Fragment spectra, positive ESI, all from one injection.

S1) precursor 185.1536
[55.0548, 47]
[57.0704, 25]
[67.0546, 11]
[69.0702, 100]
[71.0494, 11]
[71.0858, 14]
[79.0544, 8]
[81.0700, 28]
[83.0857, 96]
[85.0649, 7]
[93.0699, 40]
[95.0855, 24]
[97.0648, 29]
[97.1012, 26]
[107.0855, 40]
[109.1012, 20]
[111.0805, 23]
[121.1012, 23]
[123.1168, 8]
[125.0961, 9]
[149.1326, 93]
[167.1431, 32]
Likely delta-Undecalactone, CCCCCCC1CCCC(=O)O1 or a close isomer (C11H20O2, [M+H]+). tR 7.0 min.
Ranked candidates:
delta-Undecalactone, CCCCCCC1CCCC(=O)O1 as [M+H]+ (25%)
11-hydroxyundecanoic acid, O=C(O)CCCCCCCCCCO as [M+H-H2O]+ (6%)
CCCCCCC1(C)CCC(=O)O1 as [M+H]+ (4%)
something else (65%)
Peaks:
m/z 167.1431 C11H19O+ (loss of H2O)
m/z 149.1326 C11H17+ (loss of 2 H2O)
m/z 125.0961 C8H13O+ (loss of C3H8O)
m/z 123.1168 C9H15+ (loss of C2H6O2)
m/z 121.1012 C9H13+ (loss of C2H8O2)
m/z 111.0805 C7H11O+ (loss of C4H10O)
m/z 109.1012 C8H13+ (loss of C3H8O2)
m/z 107.0855 C8H11+ (loss of C3H10O2)
m/z 97.1012 C7H13+ (loss of C4H8O2)
m/z 97.0648 C6H9O+ (loss of C5H12O)
m/z 95.0855 C7H11+ (loss of C4H10O2)
m/z 93.0699 C7H9+ (loss of C4H12O2)
m/z 85.0649 C5H9O+ (loss of C6H12O)
m/z 83.0857 C6H11+ (loss of C5H10O2)
m/z 81.0700 C6H9+ (loss of C5H12O2)
m/z 79.0544 C6H7+ (loss of C5H14O2)
m/z 71.0858 C5H11+ (loss of C6H10O2)
m/z 71.0494 C4H7O+ (loss of C7H14O)
m/z 69.0702 C5H9+ (loss of C6H12O2)
m/z 67.0546 C5H7+ (loss of C6H14O2)
m/z 57.0704 C4H9+ (loss of C7H12O2)
m/z 55.0548 C4H7+ (loss of C7H14O2)

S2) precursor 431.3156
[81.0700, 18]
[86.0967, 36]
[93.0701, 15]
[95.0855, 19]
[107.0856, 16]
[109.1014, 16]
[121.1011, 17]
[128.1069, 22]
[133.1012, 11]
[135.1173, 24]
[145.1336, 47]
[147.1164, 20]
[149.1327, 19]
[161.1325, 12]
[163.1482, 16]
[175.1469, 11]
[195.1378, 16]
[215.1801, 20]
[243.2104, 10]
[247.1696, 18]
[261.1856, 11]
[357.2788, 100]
Small ions: 163.1482 C12H19+, 161.1325 C12H17+, 149.1327 C11H17+, 147.1164 C11H15+, 145.1336 C7H17N2O+, 135.1173 C10H15+, 133.1012 C10H13+, 128.1069 C7H14NO+, 121.1011 C9H13+, 109.1014 C8H13+, 107.0856 C8H11+, 95.0855 C7H11+, 93.0701 C7H9+, 86.0967 C5H12N+, 81.0700 C6H9+. Often a marker: 86.0967 (leucine or isoleucine immonium); isomers are possible. tR 7.1 min.

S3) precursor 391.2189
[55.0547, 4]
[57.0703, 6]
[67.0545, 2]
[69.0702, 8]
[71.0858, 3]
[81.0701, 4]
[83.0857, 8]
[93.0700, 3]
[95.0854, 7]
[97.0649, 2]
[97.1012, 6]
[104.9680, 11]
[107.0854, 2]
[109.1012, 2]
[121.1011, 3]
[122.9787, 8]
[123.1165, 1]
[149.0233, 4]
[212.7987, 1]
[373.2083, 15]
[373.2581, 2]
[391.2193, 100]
Losses from the precursor: H2O to 373.2083. Small ions: 123.1165 C9H15+, 121.1011 C9H13+, 109.1012 C8H13+, 107.0854 C8H11+, 97.1012 C7H13+, 97.0649 C6H9O+, 95.0854 C7H11+, 93.0700 C7H9+, 83.0857 C6H11+, 81.0701 C6H9+, 71.0858 C5H11+, 69.0702 C5H9+, 67.0545 C5H7+, 57.0703 C4H9+, 55.0547 C4H7+. tR 7.1 min.

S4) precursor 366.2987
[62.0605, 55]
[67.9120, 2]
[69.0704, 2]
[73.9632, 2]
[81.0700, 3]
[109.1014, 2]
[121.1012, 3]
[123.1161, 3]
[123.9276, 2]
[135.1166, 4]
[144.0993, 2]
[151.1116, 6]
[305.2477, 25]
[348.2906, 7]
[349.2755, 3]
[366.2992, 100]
Ion formula probably C22H40NO3+. tR 7.1 min.
Peaks:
m/z 366.2992 C22H40NO3+ precursor
m/z 348.2906 C22H38NO2+ (loss of H2O)
m/z 305.2477 C20H33O2+ (loss of C2H7NO)
m/z 151.1116 C10H15O+
m/z 135.1166 C10H15+
m/z 123.1161 C9H15+
m/z 121.1012 C9H13+
m/z 81.0700 C6H9+
m/z 69.0704 C5H9+
m/z 62.0605 C2H8NO+

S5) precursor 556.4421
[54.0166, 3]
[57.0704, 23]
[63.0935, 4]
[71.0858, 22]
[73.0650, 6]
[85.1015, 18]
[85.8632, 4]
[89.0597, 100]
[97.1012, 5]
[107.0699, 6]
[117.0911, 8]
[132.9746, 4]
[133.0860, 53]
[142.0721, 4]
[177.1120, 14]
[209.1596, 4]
Likely Octaethylene glycol monododecyl ether, CCCCCCCCCCCCOCCOCCOCCOCCOCCOCCOCCOCCO or a close isomer (C28H58O9, [M+NH4]+). Class: Organooxygen compounds. tR 7.1 min.
Ranked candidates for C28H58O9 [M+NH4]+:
Octaethylene glycol monododecyl ether, CCCCCCCCCCCCOCCOCCOCCOCCOCCOCCOCCOCCO (74%)
something else (26%)
Peaks:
m/z 177.1120 C8H17O4+
m/z 133.0860 C6H13O3+
m/z 117.0911 C6H13O2+
m/z 107.0699 C4H11O3+
m/z 97.1012 C7H13+
m/z 89.0597 C4H9O2+
m/z 85.1015 C6H13+
m/z 73.0650 C4H9O+
m/z 71.0858 C5H11+
m/z 57.0704 C4H9+

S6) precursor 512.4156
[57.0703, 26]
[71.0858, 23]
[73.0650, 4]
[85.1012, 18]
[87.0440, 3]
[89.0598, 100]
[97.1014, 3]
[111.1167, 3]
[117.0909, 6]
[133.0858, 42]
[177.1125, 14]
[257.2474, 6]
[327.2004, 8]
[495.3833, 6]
[M+NH4]+ of C26H54O8; a weak lead is Dodecylheptaglycol, CCCCCCCCCCCCOCCOCCOCCOCCOCCOCCOCCO or something close to it. Class: Organooxygen compounds. tR 7.1 min.
Ranked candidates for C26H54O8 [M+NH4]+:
Dodecylheptaglycol, CCCCCCCCCCCCOCCOCCOCCOCCOCCOCCOCCO (53%)
something else (47%)
Peaks:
m/z 327.2004 C14H31O8+ (loss of C12H27N)
m/z 257.2474 C16H33O2+
m/z 177.1125 C8H17O4+
m/z 133.0858 C6H13O3+
m/z 117.0909 C6H13O2+
m/z 89.0598 C4H9O2+
m/z 85.1012 C6H13+
m/z 73.0650 C4H9O+
m/z 71.0858 C5H11+
m/z 57.0703 C4H9+

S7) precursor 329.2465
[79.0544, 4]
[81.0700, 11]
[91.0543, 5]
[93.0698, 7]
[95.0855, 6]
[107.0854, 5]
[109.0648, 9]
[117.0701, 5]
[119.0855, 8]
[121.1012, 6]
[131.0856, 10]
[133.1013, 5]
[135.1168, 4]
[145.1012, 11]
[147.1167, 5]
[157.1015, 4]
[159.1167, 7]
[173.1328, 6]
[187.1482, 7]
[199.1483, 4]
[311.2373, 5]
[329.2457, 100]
Ion formula C22H33O2+; adduct and structure open. A better scan would help confirm this. tR 7.1 min.
Peaks:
m/z 329.2457 C22H33O2+ precursor
m/z 311.2373 C22H31O+ (loss of H2O)
m/z 199.1483 C15H19+ (loss of C7H14O2)
m/z 187.1482 C14H19+ (loss of C8H14O2)
m/z 173.1328 C13H17+ (loss of C9H16O2)
m/z 159.1167 C12H15+ (loss of C10H18O2)
m/z 157.1015 C12H13+ (loss of C10H20O2)
m/z 147.1167 C11H15+ (loss of C11H18O2)
m/z 145.1012 C11H13+ (loss of C11H20O2)
m/z 135.1168 C10H15+ (loss of C12H18O2)
m/z 133.1013 C10H13+ (loss of C12H20O2)
m/z 131.0856 C10H11+ (loss of C12H22O2)
m/z 121.1012 C9H13+
m/z 119.0855 C9H11+
m/z 117.0701 C9H9+
m/z 109.0648 C7H9O+
m/z 107.0854 C8H11+
m/z 95.0855 C7H11+
m/z 93.0698 C7H9+
m/z 91.0543 C7H7+
m/z 81.0700 C6H9+
m/z 79.0544 C6H7+

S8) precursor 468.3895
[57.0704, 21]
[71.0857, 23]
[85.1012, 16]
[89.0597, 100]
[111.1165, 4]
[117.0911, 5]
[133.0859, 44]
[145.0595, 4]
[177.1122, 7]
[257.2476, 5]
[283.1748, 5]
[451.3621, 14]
[M+NH4]+ of C24H50O7; a weak lead is Hexaethylene glycol monododecyl ether, CCCCCCCCCCCCOCCOCCOCCOCCOCCOCCO or something close to it. tR 7.2 min.
Ranked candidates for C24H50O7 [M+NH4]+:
Hexaethylene glycol monododecyl ether, CCCCCCCCCCCCOCCOCCOCCOCCOCCOCCO (56%)
something else (44%)
Peaks:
m/z 451.3621 C24H51O7+ (loss of NH3)
m/z 283.1748 C12H27O7+ (loss of C12H27N)
m/z 257.2476 C16H33O2+
m/z 117.0911 C6H13O2+
m/z 85.1012 C6H13+
m/z 71.0857 C5H11+
m/z 57.0704 C4H9+

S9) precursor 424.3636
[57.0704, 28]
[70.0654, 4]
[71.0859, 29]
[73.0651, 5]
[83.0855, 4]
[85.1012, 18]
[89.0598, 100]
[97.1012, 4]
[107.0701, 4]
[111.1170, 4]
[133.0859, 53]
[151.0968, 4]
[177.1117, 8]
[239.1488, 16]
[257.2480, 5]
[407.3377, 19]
[M+NH4]+ of C22H46O6; a weak lead is Laureth-5, CCCCCCCCCCCCOCCOCCOCCOCCOCCO or something close to it. tR 7.2 min.
Ranked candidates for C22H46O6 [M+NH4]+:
Laureth-5, CCCCCCCCCCCCOCCOCCOCCOCCOCCO (69%)
CCCCCC(C)CCCCCOCCOCCOCCOCCOCCO (7%)
CCCCCCCCC(C)CCOCCOCCOCCOCCOCCO (6%)
CCCCCCC(C)CCCCOCCOCCOCCOCCOCCO (3%)
something else (15%)
Peaks:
m/z 407.3377 C22H47O6+ (loss of NH3)
m/z 239.1488 C10H23O6+ (loss of C12H27N)
m/z 85.1012 C6H13+
m/z 83.0855 C6H11+
m/z 73.0651 C4H9O+
m/z 71.0859 C5H11+
m/z 57.0704 C4H9+

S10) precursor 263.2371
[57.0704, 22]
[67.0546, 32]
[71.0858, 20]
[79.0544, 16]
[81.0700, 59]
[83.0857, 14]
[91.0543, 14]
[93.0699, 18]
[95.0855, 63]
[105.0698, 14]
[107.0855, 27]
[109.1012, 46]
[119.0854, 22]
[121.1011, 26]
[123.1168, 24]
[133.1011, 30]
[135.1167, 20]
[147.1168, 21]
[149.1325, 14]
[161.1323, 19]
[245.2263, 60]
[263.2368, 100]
Ion formula C18H31O+; adduct and structure open. Class: Fatty Acyls. tR 7.2 min.
Peaks:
m/z 263.2368 C18H31O+ precursor
m/z 245.2263 C18H29+ (loss of H2O)
m/z 161.1323 C12H17+ (loss of C6H14O)
m/z 149.1325 C11H17+ (loss of C7H14O)
m/z 147.1168 C11H15+ (loss of C7H16O)
m/z 135.1167 C10H15+ (loss of C8H16O)
m/z 133.1011 C10H13+ (loss of C8H18O)
m/z 123.1168 C9H15+ (loss of C9H16O)
m/z 121.1011 C9H13+ (loss of C9H18O)
m/z 119.0854 C9H11+ (loss of C9H20O)
m/z 109.1012 C8H13+ (loss of C10H18O)
m/z 107.0855 C8H11+ (loss of C10H20O)
m/z 105.0698 C8H9+ (loss of C10H22O)
m/z 95.0855 C7H11+ (loss of C11H20O)
m/z 93.0699 C7H9+ (loss of C11H22O)
m/z 91.0543 C7H7+ (loss of C11H24O)
m/z 83.0857 C6H11+ (loss of C12H20O)
m/z 81.0700 C6H9+ (loss of C12H22O)
m/z 79.0544 C6H7+ (loss of C12H24O)
m/z 71.0858 C5H11+ (loss of C13H20O)
m/z 67.0546 C5H7+ (loss of C13H24O)
m/z 57.0704 C4H9+

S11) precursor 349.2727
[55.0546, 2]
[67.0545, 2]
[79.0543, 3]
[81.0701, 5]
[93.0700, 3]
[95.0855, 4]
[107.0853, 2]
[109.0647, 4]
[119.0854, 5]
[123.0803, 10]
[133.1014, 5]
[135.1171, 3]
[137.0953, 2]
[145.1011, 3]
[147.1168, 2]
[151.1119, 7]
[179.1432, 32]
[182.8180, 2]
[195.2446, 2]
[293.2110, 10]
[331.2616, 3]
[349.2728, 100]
[M+H]+ of C22H36O3; a weak lead is 12,15-Epoxy-13,14-dimethyleicosa-10,12,14-trienoic acid, CCCCCc1oc(C=CCCCCCCCCC(=O)O)c(C)c1C or something close to it. tR 7.2 min.
Ranked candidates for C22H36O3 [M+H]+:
12,15-Epoxy-13,14-dimethyleicosa-10,12,14-trienoic acid, CCCCCc1oc(C=CCCCCCCCCC(=O)O)c(C)c1C (52%)
something else (48%)
Peaks:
m/z 349.2728 C22H37O3+ precursor
m/z 293.2110 C18H29O3+ (loss of C4H8)
m/z 179.1432 C12H19O+ (loss of C10H18O2)
m/z 151.1119 C10H15O+ (loss of C12H22O2)
m/z 147.1168 C11H15+
m/z 145.1011 C11H13+
m/z 137.0953 C9H13O+
m/z 135.1171 C10H15+
m/z 133.1014 C10H13+
m/z 123.0803 C8H11O+
m/z 119.0854 C9H11+
m/z 109.0647 C7H9O+
m/z 107.0853 C8H11+
m/z 95.0855 C7H11+
m/z 93.0700 C7H9+
m/z 81.0701 C6H9+
m/z 79.0543 C6H7+
m/z 67.0545 C5H7+
m/z 55.0546 C4H7+

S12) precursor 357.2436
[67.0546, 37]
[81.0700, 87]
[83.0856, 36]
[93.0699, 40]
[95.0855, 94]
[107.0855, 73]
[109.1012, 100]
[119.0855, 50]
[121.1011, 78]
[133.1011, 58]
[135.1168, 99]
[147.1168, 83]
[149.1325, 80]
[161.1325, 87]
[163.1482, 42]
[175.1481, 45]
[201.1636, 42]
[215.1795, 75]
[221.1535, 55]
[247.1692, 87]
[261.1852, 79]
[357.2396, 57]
Likely formula C23H32O3 ([M+H]+, ion C23H33O3+). A better scan would help confirm this. tR 7.2 min.
Peaks:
m/z 357.2396 C23H33O3+ precursor
m/z 261.1852 C17H25O2+ (loss of C6H8O)
m/z 247.1692 C16H23O2+ (loss of C7H10O)
m/z 221.1535 C14H21O2+ (loss of C9H12O)
m/z 215.1795 C16H23+ (loss of C7H10O3)
m/z 201.1636 C15H21+ (loss of C8H12O3)
m/z 175.1481 C13H19+ (loss of C10H14O3)
m/z 163.1482 C12H19+ (loss of C11H14O3)
m/z 161.1325 C12H17+ (loss of C11H16O3)
m/z 149.1325 C11H17+
m/z 147.1168 C11H15+
m/z 135.1168 C10H15+
m/z 133.1011 C10H13+
m/z 121.1011 C9H13+
m/z 119.0855 C9H11+
m/z 109.1012 C8H13+
m/z 107.0855 C8H11+
m/z 95.0855 C7H11+
m/z 93.0699 C7H9+
m/z 83.0856 C6H11+
m/z 81.0700 C6H9+
m/z 67.0546 C5H7+

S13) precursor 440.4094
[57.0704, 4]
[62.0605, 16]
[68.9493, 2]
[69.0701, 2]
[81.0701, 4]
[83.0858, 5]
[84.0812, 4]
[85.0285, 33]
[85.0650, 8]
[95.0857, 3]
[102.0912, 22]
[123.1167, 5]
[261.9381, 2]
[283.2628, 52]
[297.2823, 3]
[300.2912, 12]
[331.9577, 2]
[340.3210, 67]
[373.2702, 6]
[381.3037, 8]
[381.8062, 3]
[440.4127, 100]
Tentative formulas, best first: C27H54NO3+ (score 0.88, explains 75%). If right, neutral C27H53NO3, [M+H]+. If C27H54NO3+: peaks explained: 340.3210 C21H42NO2+, 283.2628 C18H35O2+, 123.1167 C9H15+, 102.0912 C5H12NO+, 95.0857 C7H11+, 85.0650 C5H9O+, 85.0285 C4H5O2+, 84.0812 C5H10N+, 83.0858 C6H11+, 81.0701 C6H9+, 62.0605 C2H8NO+, 57.0704 C4H9+. tR 7.2 min.

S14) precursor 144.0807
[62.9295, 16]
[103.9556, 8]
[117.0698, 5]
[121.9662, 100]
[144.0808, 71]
Likely inorganic or metal-containing ion. tR 7.3 min.

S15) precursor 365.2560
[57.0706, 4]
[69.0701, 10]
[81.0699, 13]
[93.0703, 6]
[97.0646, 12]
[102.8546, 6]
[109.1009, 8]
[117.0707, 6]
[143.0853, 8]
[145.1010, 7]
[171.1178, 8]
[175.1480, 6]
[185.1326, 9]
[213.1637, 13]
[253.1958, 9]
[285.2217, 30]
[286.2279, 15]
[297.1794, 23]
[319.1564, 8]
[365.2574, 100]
Ion formula probably C22H34N2NaO+. Another ion of the same compound would help confirm this. tR 7.3 min.
Peaks:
m/z 365.2574 C22H34N2NaO+ precursor
m/z 285.2217 C20H29O+ (loss of C2H5N2Na)
m/z 253.1958 C19H25+ (loss of C3H9N2NaO)
m/z 213.1637 C16H21+ (loss of C6H13N2NaO)
m/z 185.1326 C14H17+ (loss of C8H17N2NaO)
m/z 175.1480 C13H19+ (loss of C9H15N2NaO)
m/z 171.1178 C13H15+ (loss of C9H19N2NaO)
m/z 145.1010 C11H13+
m/z 143.0853 C11H11+
m/z 117.0707 C9H9+
m/z 109.1009 C8H13+
m/z 97.0646 C6H9O+
m/z 93.0703 C7H9+
m/z 81.0699 C6H9+
m/z 69.0701 C5H9+
m/z 57.0706 C4H9+

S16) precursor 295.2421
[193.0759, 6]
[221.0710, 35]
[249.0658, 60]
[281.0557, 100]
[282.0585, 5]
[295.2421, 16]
Ion formula C22H31+; adduct and structure open. A better scan would help confirm this. Some main peaks are unassigned, so the spectrum may be mixed. tR 7.3 min.

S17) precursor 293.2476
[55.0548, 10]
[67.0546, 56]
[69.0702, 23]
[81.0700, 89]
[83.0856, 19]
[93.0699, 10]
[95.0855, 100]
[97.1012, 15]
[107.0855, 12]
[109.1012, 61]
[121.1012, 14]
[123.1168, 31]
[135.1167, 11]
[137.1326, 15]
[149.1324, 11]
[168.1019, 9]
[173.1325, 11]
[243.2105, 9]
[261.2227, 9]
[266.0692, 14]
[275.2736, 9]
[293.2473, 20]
Tentatively the lipid FA 18:3 methyl ester (C19H32O2, [M+H]+). tR 7.3 min.
Peaks:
m/z 293.2473 C19H33O2+ precursor
m/z 243.2105 C18H27+ (loss of CH6O2)
m/z 149.1324 C11H17+ (loss of C8H16O2)
m/z 137.1326 C10H17+ (loss of C9H16O2)
m/z 135.1167 C10H15+ (loss of C9H18O2)
m/z 123.1168 C9H15+ (loss of C10H18O2)
m/z 121.1012 C9H13+ (loss of C10H20O2)
m/z 109.1012 C8H13+ (loss of C11H20O2)
m/z 107.0855 C8H11+ (loss of C11H22O2)
m/z 97.1012 C7H13+ (loss of C12H20O2)
m/z 95.0855 C7H11+ (loss of C12H22O2)
m/z 93.0699 C7H9+
m/z 83.0856 C6H11+
m/z 81.0700 C6H9+
m/z 69.0702 C5H9+
m/z 67.0546 C5H7+
m/z 55.0548 C4H7+

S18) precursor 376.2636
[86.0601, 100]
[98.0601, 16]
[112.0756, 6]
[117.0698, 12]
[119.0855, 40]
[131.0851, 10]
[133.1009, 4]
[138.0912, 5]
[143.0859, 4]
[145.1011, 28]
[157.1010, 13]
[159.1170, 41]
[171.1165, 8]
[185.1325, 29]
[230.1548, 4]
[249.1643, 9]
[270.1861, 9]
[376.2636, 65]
Ion formula probably C26H34NO+. tR 7.3 min.
Peaks:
m/z 376.2636 C26H34NO+ precursor
m/z 270.1861 C18H24NO+ (loss of C8H10)
m/z 249.1643 C19H21+ (loss of C7H13NO)
m/z 230.1548 C15H20NO+ (loss of C11H14)
m/z 185.1325 C14H17+ (loss of C12H17NO)
m/z 171.1165 C13H15+
m/z 159.1170 C12H15+
m/z 157.1010 C12H13+
m/z 145.1011 C11H13+
m/z 138.0912 C8H12NO+
m/z 131.0851 C10H11+
m/z 119.0855 C9H11+
m/z 117.0698 C9H9+
m/z 112.0756 C6H10NO+
m/z 98.0601 C5H8NO+
m/z 86.0601 C4H8NO+

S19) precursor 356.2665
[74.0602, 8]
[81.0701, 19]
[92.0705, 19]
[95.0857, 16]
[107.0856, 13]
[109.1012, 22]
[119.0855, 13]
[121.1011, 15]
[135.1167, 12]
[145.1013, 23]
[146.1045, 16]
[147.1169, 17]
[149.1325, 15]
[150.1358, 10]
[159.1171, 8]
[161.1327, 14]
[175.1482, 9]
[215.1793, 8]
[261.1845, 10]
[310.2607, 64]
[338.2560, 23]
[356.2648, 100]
Ion formula C24H35O2+; adduct and structure open. The selected precursor is its M+1 isotope peak. tR 7.3 min.

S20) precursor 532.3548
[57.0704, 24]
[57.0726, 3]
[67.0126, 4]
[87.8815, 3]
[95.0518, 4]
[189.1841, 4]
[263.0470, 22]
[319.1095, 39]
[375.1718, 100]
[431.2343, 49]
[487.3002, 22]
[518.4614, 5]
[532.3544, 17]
Ion formula probably C31H48NO6+. The selected precursor is its M+2 isotope peak. tR 7.3 min.

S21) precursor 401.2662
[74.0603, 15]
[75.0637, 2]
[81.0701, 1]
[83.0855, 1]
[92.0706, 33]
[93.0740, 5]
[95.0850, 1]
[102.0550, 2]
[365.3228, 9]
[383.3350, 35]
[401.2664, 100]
Ion formula probably C23H38NaO4+. A better scan would help confirm this. tR 7.3 min.

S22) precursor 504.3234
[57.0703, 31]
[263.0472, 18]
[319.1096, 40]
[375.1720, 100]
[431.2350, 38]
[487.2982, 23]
Tentatively CC(C)(C)c1cc2c(c(C(C)(C)C)c1)OP(=O)(O)Oc1c(cc(C(C)(C)C)cc1C(C)(C)C)C2 (C29H43O4P, [M+NH4]+). tR 7.3 min.
Ranked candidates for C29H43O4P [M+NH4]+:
CC(C)(C)c1cc2c(c(C(C)(C)C)c1)OP(=O)(O)Oc1c(cc(C(C)(C)C)cc1C(C)(C)C)C2 (62%)
something else (38%)
Peaks:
m/z 487.2982 C29H44O4P+ (loss of NH3)
m/z 431.2350 C25H36O4P+ (loss of C4H11N)
m/z 375.1720 C21H28O4P+ (loss of C8H19N)
m/z 319.1096 C17H20O4P+ (loss of C12H27N)
m/z 263.0472 C13H12O4P+
m/z 57.0703 C4H9+

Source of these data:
Source given for the study: environmental samples
Mass spectrometer: Q Exactive
Method: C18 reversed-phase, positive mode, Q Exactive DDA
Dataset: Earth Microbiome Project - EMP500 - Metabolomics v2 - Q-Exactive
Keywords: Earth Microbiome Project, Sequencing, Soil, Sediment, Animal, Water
